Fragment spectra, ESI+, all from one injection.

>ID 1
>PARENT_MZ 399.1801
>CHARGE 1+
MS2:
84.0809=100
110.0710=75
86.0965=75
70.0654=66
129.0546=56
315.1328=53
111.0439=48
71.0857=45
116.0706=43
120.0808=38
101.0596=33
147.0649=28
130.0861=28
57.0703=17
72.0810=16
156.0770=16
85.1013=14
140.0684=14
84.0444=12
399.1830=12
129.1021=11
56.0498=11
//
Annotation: Small ions: 116.0706 C5H10NO2+, 86.0965 C5H12N+, 85.1013 C6H13+, 84.0809 C5H10N+, 84.0444 C4H6NO+, 72.0810 C4H10N+, 71.0857 C5H11+, 70.0654 C4H8N+, 57.0703 C4H9+, 56.0498 C3H6N+. Retention 0.9 min.

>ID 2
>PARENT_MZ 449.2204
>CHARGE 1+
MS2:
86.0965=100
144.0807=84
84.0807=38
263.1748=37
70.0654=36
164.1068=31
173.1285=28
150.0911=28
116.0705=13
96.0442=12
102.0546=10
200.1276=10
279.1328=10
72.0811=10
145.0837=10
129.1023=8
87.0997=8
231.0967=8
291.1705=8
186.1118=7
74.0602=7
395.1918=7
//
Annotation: Tentative composition C18H33N4O9+. A better scan would help confirm this. (p = 0.70). Retention 0.8 min.
Annotated peaks: 395.1918 = C18H27N4O6+ (loss of 3 H2O) | 291.1705 = C16H23N2O3+ | 263.1748 = C15H23N2O2+ | 231.0967 = C9H15N2O5+ | 200.1276 = C10H18NO3+ | 186.1118 = C9H16NO3+ | 173.1285 = C8H17N2O2+ | 164.1068 = C10H14NO+ | 150.0911 = C9H12NO+ | 144.0807 = C10H10N+ | 129.1023 = C6H13N2O+ | 116.0705 = C5H10NO2+ | 102.0546 = C4H8NO2+ | 96.0442 = C5H6NO+ | 86.0965 = C5H12N+ | 84.0807 = C5H10N+ | 74.0602 = C3H8NO+ | 72.0811 = C4H10N+ | 70.0654 = C4H8N+

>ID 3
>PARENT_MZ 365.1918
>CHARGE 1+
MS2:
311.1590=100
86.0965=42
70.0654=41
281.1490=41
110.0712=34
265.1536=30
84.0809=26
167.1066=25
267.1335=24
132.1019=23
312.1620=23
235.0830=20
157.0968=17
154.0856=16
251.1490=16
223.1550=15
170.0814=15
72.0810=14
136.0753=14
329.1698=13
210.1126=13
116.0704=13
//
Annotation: C15H29N2O8+; most likely C15H28N2O8 as [M+H]+. No structure assigned. (p = 0.75). Retention 0.8 min.
Annotated peaks: 329.1698 = C15H25N2O6+ (loss of 2 H2O) | 311.1590 = C15H23N2O5+ (loss of 3 H2O) | 281.1490 = C14H21N2O4+ (loss of CH8O4) | 267.1335 = C13H19N2O4+ (loss of C2H10O4) | 265.1536 = C14H21N2O3+ | 251.1490 = C11H23O6+ | 235.0830 = C12H13NO4+• | 223.1550 = C10H23O5+ | 170.0814 = C8H12NO3+ | 167.1066 = C10H15O2+ | 157.0968 = C7H13N2O2+ | 154.0856 = C8H12NO2+ | 136.0753 = C8H10NO+ | 132.1019 = C6H14NO2+ | 116.0704 = C5H10NO2+ | 86.0965 = C5H12N+ | 84.0809 = C5H10N+ | 72.0810 = C4H10N+ | 70.0654 = C4H8N+

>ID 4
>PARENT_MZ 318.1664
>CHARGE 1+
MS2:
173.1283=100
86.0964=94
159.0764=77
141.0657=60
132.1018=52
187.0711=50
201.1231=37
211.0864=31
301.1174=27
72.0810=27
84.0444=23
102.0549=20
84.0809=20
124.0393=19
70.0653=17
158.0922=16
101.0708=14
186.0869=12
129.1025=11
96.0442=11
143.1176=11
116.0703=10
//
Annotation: C13H24N3O6+; most likely C13H23N3O6 as [M+H]+. No structure assigned. A better scan would help confirm this. (p = 0.82). Retention 0.9 min.
Annotated peaks: 201.1231 = C9H17N2O3+ | 187.0711 = C7H11N2O4+ | 186.0869 = C7H12N3O3+ | 173.1283 = C8H17N2O2+ | 159.0764 = C6H11N2O3+ | 158.0922 = C6H12N3O2+ | 143.1176 = C7H15N2O+ | 141.0657 = C6H9N2O2+ | 132.1018 = C6H14NO2+ | 129.1025 = C6H13N2O+ | 124.0393 = C6H6NO2+ | 116.0703 = C5H10NO2+ | 102.0549 = C4H8NO2+ | 101.0708 = C4H9N2O+ | 96.0442 = C5H6NO+ | 86.0964 = C5H12N+ | 84.0809 = C5H10N+ | 84.0444 = C4H6NO+ | 72.0810 = C4H10N+ | 70.0653 = C4H8N+

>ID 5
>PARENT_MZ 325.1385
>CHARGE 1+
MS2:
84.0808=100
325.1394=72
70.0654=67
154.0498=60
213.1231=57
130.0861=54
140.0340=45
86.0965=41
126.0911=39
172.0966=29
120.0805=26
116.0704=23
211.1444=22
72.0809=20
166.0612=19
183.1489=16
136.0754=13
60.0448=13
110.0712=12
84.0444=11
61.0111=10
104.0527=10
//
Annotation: Tentative composition C15H21N2O6+. The call may need more than this one scan. (p = 0.62). Retention 0.9 min.
Annotated peaks: 325.1394 = C15H21N2O6+ precursor | 213.1231 = C10H17N2O3+ | 211.1444 = C11H19N2O2+ | 172.0966 = C8H14NO3+ | 166.0612 = C9H10O3+• | 154.0498 = C7H8NO3+ | 140.0340 = C6H6NO3+ | 136.0754 = C8H10NO+ | 130.0861 = C6H12NO2+ | 126.0911 = C7H12NO+ | 116.0704 = C5H10NO2+ | 86.0965 = C5H12N+ | 84.0808 = C5H10N+ | 84.0444 = C4H6NO+ | 72.0809 = C4H10N+ | 70.0654 = C4H8N+ | 60.0448 = C2H6NO+

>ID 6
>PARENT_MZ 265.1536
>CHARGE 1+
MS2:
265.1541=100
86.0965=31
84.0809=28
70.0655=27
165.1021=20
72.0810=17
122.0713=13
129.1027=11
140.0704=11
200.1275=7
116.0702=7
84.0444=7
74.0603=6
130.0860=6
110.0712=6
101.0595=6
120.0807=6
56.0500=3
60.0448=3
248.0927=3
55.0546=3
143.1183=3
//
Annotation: C14H21N2O3+; most likely C14H20N2O3 as [M+H]+. No structure assigned. (p = 0.74). Retention 0.9 min.
Annotated peaks: 265.1541 = C14H21N2O3+ precursor | 200.1275 = C10H18NO3+ (loss of C4H3N) | 165.1021 = C9H13N2O+ | 143.1183 = C7H15N2O+ | 140.0704 = C7H10NO2+ | 130.0860 = C6H12NO2+ | 129.1027 = C6H13N2O+ | 122.0713 = C8H10O+• | 116.0702 = C5H10NO2+ | 101.0595 = C5H9O2+ | 86.0965 = C5H12N+ | 84.0809 = C5H10N+ | 84.0444 = C4H6NO+ | 74.0603 = C3H8NO+ | 72.0810 = C4H10N+ | 70.0655 = C4H8N+ | 60.0448 = C2H6NO+ | 56.0500 = C3H6N+ | 55.0546 = C4H7+

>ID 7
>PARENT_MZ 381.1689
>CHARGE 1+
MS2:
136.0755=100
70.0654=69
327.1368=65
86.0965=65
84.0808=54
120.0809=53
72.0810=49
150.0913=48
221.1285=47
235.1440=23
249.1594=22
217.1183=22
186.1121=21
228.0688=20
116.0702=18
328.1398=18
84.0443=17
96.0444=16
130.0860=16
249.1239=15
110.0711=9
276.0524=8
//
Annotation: Tentative formulas, best first: C15H29N2O7S+, score 0.17. Losses from the precursor: 3 H2O to 327.1368. Small ions: 116.0702 C5H10NO2+, 86.0965 C5H12N+, 84.0808 C5H10N+, 84.0443 C4H6NO+, 72.0810 C4H10N+, 70.0654 C4H8N+. Retention 0.8 min.

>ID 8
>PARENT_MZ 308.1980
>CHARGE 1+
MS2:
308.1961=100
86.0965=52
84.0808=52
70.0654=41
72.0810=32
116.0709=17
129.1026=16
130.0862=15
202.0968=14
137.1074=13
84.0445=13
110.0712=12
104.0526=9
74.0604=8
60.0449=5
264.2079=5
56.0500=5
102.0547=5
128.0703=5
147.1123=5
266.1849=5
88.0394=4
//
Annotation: Tentative composition C16H26N3O3+. A better scan would help confirm this. (p = 0.84). Retention 0.9 min.
Annotated peaks: 308.1961 = C16H26N3O3+ precursor | 266.1849 = C14H24N3O2+ (loss of C2H2O) | 264.2079 = C15H26N3O+ (loss of CO2) | 147.1123 = C6H15N2O2+ | 137.1074 = C8H13N2+ | 130.0862 = C6H12NO2+ | 129.1026 = C6H13N2O+ | 128.0703 = C6H10NO2+ | 116.0709 = C5H10NO2+ | 110.0712 = C5H8N3+ | 102.0547 = C4H8NO2+ | 88.0394 = C3H6NO2+ | 86.0965 = C5H12N+ | 84.0808 = C5H10N+ | 84.0445 = C4H6NO+ | 74.0604 = C3H8NO+ | 72.0810 = C4H10N+ | 70.0654 = C4H8N+ | 60.0449 = C2H6NO+ | 56.0500 = C3H6N+

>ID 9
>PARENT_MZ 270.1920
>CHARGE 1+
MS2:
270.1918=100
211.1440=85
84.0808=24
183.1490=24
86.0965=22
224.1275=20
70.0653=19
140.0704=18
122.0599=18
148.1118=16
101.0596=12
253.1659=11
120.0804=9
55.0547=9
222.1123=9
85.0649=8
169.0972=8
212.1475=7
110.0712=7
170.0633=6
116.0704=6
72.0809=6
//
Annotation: C12H24N5O2+; most likely C12H23N5O2 as [M+H]+. No structure assigned. Likely class: Carboxylic acids and derivatives. (p = 0.90). Retention 0.8 min.
Structure candidates for C12H23N5O2 [M+H]+, most likely first: cyclo(L-Leu-Arg), CC(C)CC1NC(=O)C(CCCNC(=N)N)NC1=O: 0.19 | CCC(C)C1NC(=O)C(CCCNC(=N)N)NC1=O (in silico): 0.07 | not listed: 0.74
Annotated peaks: 270.1918 = C12H24N5O2+ precursor | 253.1659 = C12H21N4O2+ (loss of NH3) | 224.1275 = C10H16N4O2+• | 211.1440 = C11H19N2O2+ (loss of CH5N3) | 183.1490 = C10H19N2O+ (loss of C2H5N3O) | 169.0972 = C8H13N2O2+ | 148.1118 = C10H14N+ | 140.0704 = C7H10NO2+ | 122.0599 = C7H8NO+ | 116.0704 = C5H10NO2+ | 110.0712 = C5H8N3+ | 101.0596 = C5H9O2+ | 86.0965 = C5H12N+ | 85.0649 = C5H9O+ | 84.0808 = C5H10N+ | 72.0809 = C4H10N+ | 70.0653 = C4H8N+ | 55.0547 = C4H7+

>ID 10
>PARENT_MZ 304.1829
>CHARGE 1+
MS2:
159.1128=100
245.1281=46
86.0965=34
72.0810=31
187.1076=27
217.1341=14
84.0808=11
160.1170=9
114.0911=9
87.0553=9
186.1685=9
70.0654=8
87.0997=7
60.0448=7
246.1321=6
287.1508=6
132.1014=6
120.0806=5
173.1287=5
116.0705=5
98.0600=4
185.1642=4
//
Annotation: Small ions: 87.0553 C3H7N2O+, 86.0965 C5H12N+, 84.0808 C5H10N+, 72.0810 C4H10N+, 70.0654 C4H8N+, 60.0448 C2H6NO+. Retention 0.9 min.

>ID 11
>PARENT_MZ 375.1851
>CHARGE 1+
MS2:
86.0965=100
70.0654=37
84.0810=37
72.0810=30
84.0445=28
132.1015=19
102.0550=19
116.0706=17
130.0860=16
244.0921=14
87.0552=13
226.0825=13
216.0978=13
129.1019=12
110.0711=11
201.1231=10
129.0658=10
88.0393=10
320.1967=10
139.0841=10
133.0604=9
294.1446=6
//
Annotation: C15H27N4O7+; most likely C15H26N4O7 as [M+H]+. No structure assigned. (p = 0.77). Retention 0.8 min.
Structure candidates for C15H26N4O7 [M+H]+, most likely first: Gln-Asp-Ile, CCC(C)C(NC(=O)C(CC(=O)O)NC(=O)C(N)CCC(N)=O)C(=O)O: 0.07 | Asn-Glu-Ile, CCC(C)C(NC(=O)C(CCC(=O)O)NC(=O)C(N)CC(N)=O)C(=O)O: 0.03 | not listed: 0.90
Annotated peaks: 294.1446 = C14H20N3O4+ (loss of CH7NO3) | 244.0921 = C9H14N3O5+ | 226.0825 = C9H12N3O4+ | 216.0978 = C8H14N3O4+ | 201.1231 = C9H17N2O3+ | 133.0604 = C4H9N2O3+ | 132.1015 = C6H14NO2+ | 130.0860 = C6H12NO2+ | 129.1019 = C6H13N2O+ | 129.0658 = C5H9N2O2+ | 116.0706 = C5H10NO2+ | 110.0711 = C5H8N3+ | 102.0550 = C4H8NO2+ | 88.0393 = C3H6NO2+ | 87.0552 = C3H7N2O+ | 86.0965 = C5H12N+ | 84.0810 = C5H10N+ | 84.0445 = C4H6NO+ | 72.0810 = C4H10N+ | 70.0654 = C4H8N+

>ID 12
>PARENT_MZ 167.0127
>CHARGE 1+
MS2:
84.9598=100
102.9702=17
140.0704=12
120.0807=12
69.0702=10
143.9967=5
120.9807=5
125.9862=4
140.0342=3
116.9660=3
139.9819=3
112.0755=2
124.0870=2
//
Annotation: Probably not a sample metabolite as such: calcium adduct ion, CaC5H7N2O2+. (p = 0.86). Retention 0.8 min.

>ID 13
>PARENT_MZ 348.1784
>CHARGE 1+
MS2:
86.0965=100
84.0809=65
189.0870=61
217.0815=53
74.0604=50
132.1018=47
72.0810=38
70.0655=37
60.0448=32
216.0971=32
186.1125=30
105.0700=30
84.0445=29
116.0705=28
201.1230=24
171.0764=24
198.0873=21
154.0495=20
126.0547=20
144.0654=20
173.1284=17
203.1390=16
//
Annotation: C14H26N3O7+; most likely C14H25N3O7 as [M+H]+. No structure assigned. A better scan would help confirm this. (p = 0.87). Retention 0.9 min.
Structure candidates for C14H25N3O7 [M+H]+, most likely first: Asp-Thr-Leu, CC(C)CC(NC(=O)C(NC(=O)C(N)CC(=O)O)C(C)O)C(=O)O: 0.08 | Asp-Thr-Ile, CCC(C)C(NC(=O)C(NC(=O)C(N)CC(=O)O)C(C)O)C(=O)O: 0.07 | not listed: 0.85
Annotated peaks: 217.0815 = C8H13N2O5+ | 216.0971 = C8H14N3O4+ | 203.1390 = C9H19N2O3+ | 201.1230 = C9H17N2O3+ | 198.0873 = C8H12N3O3+ | 189.0870 = C7H13N2O4+ | 186.1125 = C9H16NO3+ | 173.1284 = C8H17N2O2+ | 171.0764 = C7H11N2O3+ | 154.0495 = C7H8NO3+ | 144.0654 = C6H10NO3+ | 132.1018 = C6H14NO2+ | 126.0547 = C6H8NO2+ | 116.0705 = C5H10NO2+ | 105.0700 = C8H9+ | 86.0965 = C5H12N+ | 84.0809 = C5H10N+ | 84.0445 = C4H6NO+ | 74.0604 = C3H8NO+ | 72.0810 = C4H10N+ | 70.0655 = C4H8N+ | 60.0448 = C2H6NO+

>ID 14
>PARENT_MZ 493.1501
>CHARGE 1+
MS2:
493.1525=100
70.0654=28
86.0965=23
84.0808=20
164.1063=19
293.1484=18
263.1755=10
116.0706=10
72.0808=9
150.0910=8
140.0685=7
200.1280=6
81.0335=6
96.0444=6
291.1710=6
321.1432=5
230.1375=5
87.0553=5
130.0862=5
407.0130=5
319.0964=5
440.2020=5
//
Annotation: Small ions: 116.0706 C5H10NO2+, 87.0553 C3H7N2O+, 86.0965 C5H12N+, 84.0808 C5H10N+, 72.0808 C4H10N+, 70.0654 C4H8N+. Retention 0.8 min.

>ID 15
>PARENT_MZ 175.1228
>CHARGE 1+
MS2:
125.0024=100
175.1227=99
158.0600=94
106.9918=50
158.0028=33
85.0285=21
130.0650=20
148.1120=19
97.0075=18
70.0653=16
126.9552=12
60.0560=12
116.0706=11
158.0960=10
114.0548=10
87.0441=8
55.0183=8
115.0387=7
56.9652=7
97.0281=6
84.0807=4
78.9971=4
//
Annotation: The ion is C11H15N2+. Possibly formed in the source. Much of the strong signal is not assigned to this ion. Retention 0.8 min.

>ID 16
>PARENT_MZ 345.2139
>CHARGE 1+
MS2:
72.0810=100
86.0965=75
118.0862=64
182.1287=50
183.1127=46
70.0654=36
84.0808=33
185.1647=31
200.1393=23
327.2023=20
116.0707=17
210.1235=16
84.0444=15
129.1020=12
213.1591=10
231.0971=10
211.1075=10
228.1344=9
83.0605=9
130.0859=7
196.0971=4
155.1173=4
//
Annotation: Tentatively Gln-Val-Val, CC(C)C(NC(=O)C(NC(=O)C(N)CCC(N)=O)C(C)C)C(=O)O or a related isomer (C15H28N4O5, [M+H]+). (p = 0.51). Retention 0.8 min.
Structure candidates for C15H28N4O5 [M+H]+, most likely first: Gln-Val-Val, CC(C)C(NC(=O)C(NC(=O)C(N)CCC(N)=O)C(C)C)C(=O)O: 0.39 | not listed: 0.61
Annotated peaks: 327.2023 = C15H27N4O4+ (loss of H2O) | 231.0971 = C9H15N2O5+ | 228.1344 = C10H18N3O3+ | 213.1591 = C11H21N2O2+ | 211.1075 = C10H15N2O3+ | 210.1235 = C10H16N3O2+ | 200.1393 = C9H18N3O2+ | 185.1647 = C10H21N2O+ | 183.1127 = C9H15N2O2+ | 182.1287 = C9H16N3O+ | 130.0859 = C6H12NO2+ | 129.1020 = C6H13N2O+ | 118.0862 = C5H12NO2+ | 116.0707 = C5H10NO2+ | 86.0965 = C5H12N+ | 84.0808 = C5H10N+ | 84.0444 = C4H6NO+ | 83.0605 = C4H7N2+ | 72.0810 = C4H10N+ | 70.0654 = C4H8N+

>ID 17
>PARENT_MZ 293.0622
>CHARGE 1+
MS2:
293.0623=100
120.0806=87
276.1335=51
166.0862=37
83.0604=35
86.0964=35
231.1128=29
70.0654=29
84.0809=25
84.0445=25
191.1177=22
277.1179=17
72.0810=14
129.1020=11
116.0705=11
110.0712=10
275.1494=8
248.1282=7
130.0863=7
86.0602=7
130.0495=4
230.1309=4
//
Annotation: Small ions: 116.0705 C5H10NO2+, 86.0964 C5H12N+, 86.0602 C4H8NO+, 84.0809 C5H10N+, 84.0445 C4H6NO+, 83.0604 C4H7N2+, 72.0810 C4H10N+, 70.0654 C4H8N+. Retention 0.9 min.

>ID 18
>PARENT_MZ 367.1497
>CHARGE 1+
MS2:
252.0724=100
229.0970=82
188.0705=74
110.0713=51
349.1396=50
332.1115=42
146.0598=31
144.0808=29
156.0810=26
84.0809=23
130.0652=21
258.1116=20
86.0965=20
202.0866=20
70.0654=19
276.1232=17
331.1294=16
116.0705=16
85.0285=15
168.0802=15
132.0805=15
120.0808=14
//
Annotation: Likely 1-beta-D-Glucopyranosyl-L-tryptophan, NC(Cc1cn(C2OC(CO)C(O)C(O)C2O)c2ccccc12)C(=O)O or a close isomer (C17H22N2O7, [M+H]+). (p = 0.71). Retention 0.9 min.
Structure candidates for C17H22N2O7 [M+H]+, most likely first: 1-beta-D-Glucopyranosyl-L-tryptophan, NC(Cc1cn(C2OC(CO)C(O)C(O)C2O)c2ccccc12)C(=O)O: 0.17 | Tryptophan 2-C-mannoside, NC(Cc1c(C2OC(CO)C(O)C(O)C2O)[nH]c2ccccc12)C(=O)O: 0.11 | not listed: 0.72
Annotated peaks: 349.1396 = C17H21N2O6+ (loss of H2O) | 332.1115 = C17H18NO6+ (loss of H2O + NH3) | 331.1294 = C17H19N2O5+ (loss of 2 H2O) | 276.1232 = C15H18NO4+ (loss of C2H5NO3) | 258.1116 = C15H16NO3+ | 252.0724 = C11H12N2O5+• | 229.0970 = C13H13N2O2+ | 202.0866 = C12H12NO2+ | 188.0705 = C11H10NO2+ | 168.0802 = C12H10N+ | 156.0810 = C11H10N+ | 146.0598 = C9H8NO+ | 144.0808 = C10H10N+ | 132.0805 = C9H10N+ | 130.0652 = C9H8N+ | 116.0705 = C5H10NO2+ | 86.0965 = C5H12N+ | 85.0285 = C4H5O2+ | 84.0809 = C5H10N+ | 70.0654 = C4H8N+

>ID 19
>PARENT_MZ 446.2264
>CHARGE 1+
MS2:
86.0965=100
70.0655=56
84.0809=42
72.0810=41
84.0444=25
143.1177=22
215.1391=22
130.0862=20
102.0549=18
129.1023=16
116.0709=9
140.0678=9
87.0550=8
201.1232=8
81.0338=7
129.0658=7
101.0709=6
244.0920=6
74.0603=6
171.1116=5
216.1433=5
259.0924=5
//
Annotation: Tentative composition C18H32N5O8+. Another ion of the same compound would help confirm this. (p = 0.67). Retention 0.9 min.
Annotated peaks: 259.0924 = C10H15N2O6+ | 244.0920 = C9H14N3O5+ | 215.1391 = C10H19N2O3+ | 201.1232 = C9H17N2O3+ | 171.1116 = C8H15N2O2+ | 143.1177 = C7H15N2O+ | 130.0862 = C6H12NO2+ | 129.1023 = C6H13N2O+ | 129.0658 = C5H9N2O2+ | 116.0709 = C5H10NO2+ | 102.0549 = C4H8NO2+ | 101.0709 = C4H9N2O+ | 87.0550 = C3H7N2O+ | 86.0965 = C5H12N+ | 84.0809 = C5H10N+ | 84.0444 = C4H6NO+ | 81.0338 = C5H5O+ | 74.0603 = C3H8NO+ | 72.0810 = C4H10N+ | 70.0655 = C4H8N+

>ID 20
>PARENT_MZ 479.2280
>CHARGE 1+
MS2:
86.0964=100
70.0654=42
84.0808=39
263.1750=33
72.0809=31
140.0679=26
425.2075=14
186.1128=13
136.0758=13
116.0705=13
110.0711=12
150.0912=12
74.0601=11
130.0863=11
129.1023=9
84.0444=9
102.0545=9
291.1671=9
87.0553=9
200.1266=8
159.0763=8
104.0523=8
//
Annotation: Small ions: 116.0705 C5H10NO2+, 102.0545 C4H8NO2+, 87.0553 C3H7N2O+, 86.0964 C5H12N+, 84.0808 C5H10N+, 84.0444 C4H6NO+, 74.0601 C3H8NO+, 72.0809 C4H10N+, 70.0654 C4H8N+. Retention 0.8 min.

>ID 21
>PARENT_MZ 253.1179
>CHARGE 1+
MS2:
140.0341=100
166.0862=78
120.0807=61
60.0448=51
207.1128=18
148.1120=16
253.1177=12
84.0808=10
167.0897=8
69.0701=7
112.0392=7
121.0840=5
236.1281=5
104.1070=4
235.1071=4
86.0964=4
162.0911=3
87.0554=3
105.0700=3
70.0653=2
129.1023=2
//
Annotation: Tentatively Ser-phe, NC(CO)C(=O)NC(Cc1ccccc1)C(=O)O or a related isomer (C12H16N2O4, [M+H]+). Likely class: Carboxylic acids and derivatives. (p = 0.61). Retention 0.8 min.
Structure candidates for C12H16N2O4 [M+H]+, most likely first: Ser-phe, NC(CO)C(=O)NC(Cc1ccccc1)C(=O)O: 0.61 | not listed: 0.39
Annotated peaks: 253.1177 = C12H17N2O4+ precursor | 235.1071 = C12H15N2O3+ (loss of H2O) | 207.1128 = C11H15N2O2+ (loss of CH2O2) | 166.0862 = C9H12NO2+ (loss of C3H5NO2) | 148.1120 = C10H14N+ | 140.0341 = C6H6NO3+ | 112.0392 = C5H6NO2+ | 86.0964 = C5H12N+ | 84.0808 = C5H10N+ | 69.0701 = C5H9+ | 60.0448 = C2H6NO+

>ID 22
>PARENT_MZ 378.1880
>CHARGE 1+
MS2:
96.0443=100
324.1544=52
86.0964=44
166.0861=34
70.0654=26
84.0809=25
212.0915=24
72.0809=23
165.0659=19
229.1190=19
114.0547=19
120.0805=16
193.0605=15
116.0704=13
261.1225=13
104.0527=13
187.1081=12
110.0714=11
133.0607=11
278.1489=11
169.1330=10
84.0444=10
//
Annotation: Tentative formulas, best first: C15H28N3O8+, score 0.33. Small ions: 116.0704 C5H10NO2+, 114.0547 C5H8NO2+, 86.0964 C5H12N+, 84.0809 C5H10N+, 84.0444 C4H6NO+, 72.0809 C4H10N+, 70.0654 C4H8N+. Retention 0.8 min.

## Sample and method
Species: Mus musculus
Mass spectrometer: Q Exactive
Run details: method: C18 UHPLC, Q Exactive, positive mode; strain: C57BL/6N; material: feces
Dataset: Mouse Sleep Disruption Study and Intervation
